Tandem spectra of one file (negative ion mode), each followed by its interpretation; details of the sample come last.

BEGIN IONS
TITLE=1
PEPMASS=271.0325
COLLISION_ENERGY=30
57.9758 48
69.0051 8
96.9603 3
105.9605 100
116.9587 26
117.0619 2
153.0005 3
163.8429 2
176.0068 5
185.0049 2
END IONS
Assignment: Likely inorganic or metal-containing ion. Retention 71 s.

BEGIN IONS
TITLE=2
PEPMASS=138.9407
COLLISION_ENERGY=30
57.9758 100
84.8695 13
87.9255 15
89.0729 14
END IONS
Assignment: Likely inorganic or metal-containing ion. Retention 70 s.

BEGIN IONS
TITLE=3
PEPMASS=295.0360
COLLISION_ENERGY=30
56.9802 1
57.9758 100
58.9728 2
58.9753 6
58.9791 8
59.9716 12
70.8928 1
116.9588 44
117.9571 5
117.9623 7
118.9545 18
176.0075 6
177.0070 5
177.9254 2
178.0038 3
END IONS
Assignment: Likely inorganic or metal-containing ion. The spectrum may be mixed. Retention 72 s.

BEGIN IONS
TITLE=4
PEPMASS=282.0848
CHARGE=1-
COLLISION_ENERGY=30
61.9884 6
68.0480 12
72.0436 2
96.9610 3
130.0875 4
133.0160 9
150.0422 100 C5H4N5O-
152.8946 3
199.0890 2
254.0360 7
282.0848 40 C10H12N5O5- (precursor)
END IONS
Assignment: Likely Guanosine, Nc1nc2c(ncn2C2OC(CO)C(O)C2O)c(=O)[nH]1 or a close isomer (C10H13N5O5, [M-H]-). Retention 99 s.
Ranked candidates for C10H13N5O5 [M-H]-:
Guanosine, Nc1nc2c(ncn2C2OC(CO)C(O)C2O)c(=O)[nH]1: 0.28
Nc1nc2c(ncn2C2(O)COC(CO)C2O)c(=O)[nH]1: 0.05
something else: 0.67

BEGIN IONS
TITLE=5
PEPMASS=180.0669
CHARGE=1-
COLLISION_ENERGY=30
57.9757 8
72.0092 17 C2H2NO2-
93.0346 15 C6H5O- loss of C3H5NO2
119.0503 43 C8H7O- loss of CH3NO2
135.0315 16
137.0470 2
162.0572 3
163.0402 66 C9H7O3- loss of NH3
180.0672 100 C9H10NO3- (precursor)
END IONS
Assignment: [M-H]- of C9H11NO3; best candidate, uncertain: Tyrosine, NC(Cc1ccc(O)cc1)C(=O)O. Class: Carboxylic acids and derivatives. Retention 94 s.
Ranked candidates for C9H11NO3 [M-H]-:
Tyrosine, NC(Cc1ccc(O)cc1)C(=O)O: 0.61
2-amino-3-(5-oxocyclohexa-1,3-dien-1-yl)propanoic acid, NC(CC1=CC=CC(=O)C1)C(=O)O: 0.19
o-Tyrosine, NC(Cc1ccccc1O)C(=O)O: 0.03
something else: 0.17

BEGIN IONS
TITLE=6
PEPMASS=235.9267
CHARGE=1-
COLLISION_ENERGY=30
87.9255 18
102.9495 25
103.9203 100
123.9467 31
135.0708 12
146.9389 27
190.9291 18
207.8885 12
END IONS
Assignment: Likely inorganic or metal-containing ion. Retention 105 s.

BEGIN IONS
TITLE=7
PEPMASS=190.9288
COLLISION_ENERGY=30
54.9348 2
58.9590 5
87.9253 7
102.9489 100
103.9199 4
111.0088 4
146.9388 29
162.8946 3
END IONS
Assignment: Likely inorganic or metal-containing ion. Retention 114 s.

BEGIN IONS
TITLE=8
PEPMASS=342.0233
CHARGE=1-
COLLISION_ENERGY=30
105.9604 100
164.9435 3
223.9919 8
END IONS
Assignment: Likely inorganic or metal-containing ion. Retention 70 s.

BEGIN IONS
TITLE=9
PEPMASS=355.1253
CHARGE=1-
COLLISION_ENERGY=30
55.0193 1
68.9254 1
71.0140 4 C3H3O2-
73.0294 1
81.0345 7 C5H5O-
83.0141 3
83.0503 13 C5H7O-
85.0295 27 C4H5O2-
89.0244 1
96.9599 2
99.0088 9 C4H3O3-
99.0451 10 C5H7O2-
101.0246 4
109.0295 16 C6H5O2-
127.0401 79 C6H7O3-
137.8509 1
145.0507 100 C6H9O4-
145.0989 1
146.0541 3
309.1201 2
338.1726 4
355.1255 5 C13H23O11- (precursor)
END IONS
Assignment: Tentative composition C13H23O11-. Retention 84 s.

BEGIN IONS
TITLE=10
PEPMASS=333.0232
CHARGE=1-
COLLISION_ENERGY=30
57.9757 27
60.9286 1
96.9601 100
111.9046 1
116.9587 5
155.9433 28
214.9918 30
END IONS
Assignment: Likely inorganic or metal-containing ion. Retention 70 s.

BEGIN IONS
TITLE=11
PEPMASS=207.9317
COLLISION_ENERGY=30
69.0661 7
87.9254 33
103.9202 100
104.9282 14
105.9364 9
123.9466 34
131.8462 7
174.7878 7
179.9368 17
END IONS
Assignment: Likely inorganic or metal-containing ion. Retention 103 s.

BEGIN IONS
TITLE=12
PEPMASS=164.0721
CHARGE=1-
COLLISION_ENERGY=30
69.9809 3
72.0091 30 C2H2NO2- loss of C7H8
84.8750 2
96.0790 2
96.9600 2
102.0279 2
147.0452 100 C9H7O2- loss of NH3
148.0487 3
164.0720 65 C9H10NO2- (precursor)
END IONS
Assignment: [M-H]- of C9H11NO2; best candidate, uncertain: Phenylalanine, NC(Cc1ccccc1)C(=O)O. Class: Carboxylic acids and derivatives. Retention 111 s.
Ranked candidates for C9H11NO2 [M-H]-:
Phenylalanine, NC(Cc1ccccc1)C(=O)O: 0.52
something else: 0.48

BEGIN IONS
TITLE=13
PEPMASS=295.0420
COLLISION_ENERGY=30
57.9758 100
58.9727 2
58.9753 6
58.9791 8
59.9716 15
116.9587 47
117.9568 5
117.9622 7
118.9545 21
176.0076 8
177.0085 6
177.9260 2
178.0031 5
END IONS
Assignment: Likely inorganic or metal-containing ion. Retention 70 s.

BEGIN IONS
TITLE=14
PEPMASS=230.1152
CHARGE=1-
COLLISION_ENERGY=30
57.9758 81
73.0407 13 C2H5N2O-
85.0408 8 C3H5N2O-
107.0500 6 C7H7O-
113.0358 22 C4H5N2O2-
116.0718 96 C5H10NO2-
129.1034 56 C6H13N2O-
130.0876 23 C6H12NO2-
143.1192 14 C7H15N2O- loss of C2HNO3
145.0984 12 C6H13N2O2- loss of C3H3NO2
151.0403 62 C8H7O3- loss of CH9N3O
165.9171 21
185.9303 6
186.0229 20
186.1248 42 C8H16N3O2- loss of CO2
187.1090 85 C8H15N2O3- loss of HNCO
213.0895 19
230.1148 100 C9H16N3O4- (precursor)
END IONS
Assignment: Likely Gly-Gly-Val, CC(C)C(NC(=O)CNC(=O)CN)C(=O)O or a close isomer (C9H17N3O4, [M-H]-). Class: Carboxylic acids and derivatives. Retention 104 s.
Ranked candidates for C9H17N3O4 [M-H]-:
Gly-Gly-Val, CC(C)C(NC(=O)CNC(=O)CN)C(=O)O: 0.80
something else: 0.20

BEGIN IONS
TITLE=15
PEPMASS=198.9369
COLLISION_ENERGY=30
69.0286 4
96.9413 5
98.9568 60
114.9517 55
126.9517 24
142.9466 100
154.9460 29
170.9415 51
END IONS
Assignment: Likely inorganic or metal-containing ion. Retention 103 s.

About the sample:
Instrument: Thermo Scientific Q Exactive Plus
MassIVE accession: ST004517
